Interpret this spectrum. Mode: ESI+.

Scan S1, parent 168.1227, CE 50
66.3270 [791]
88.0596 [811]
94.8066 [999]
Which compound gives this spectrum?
The ion is C6H18NO4+. Another ion of the same compound would help confirm this. Some main peaks are unassigned, so the spectrum may be mixed. The spectrum may be mixed. RT 13.6 min.

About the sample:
Mass spectrometer: Thermo Orbitrap Exploris 240
Run type: blank
Data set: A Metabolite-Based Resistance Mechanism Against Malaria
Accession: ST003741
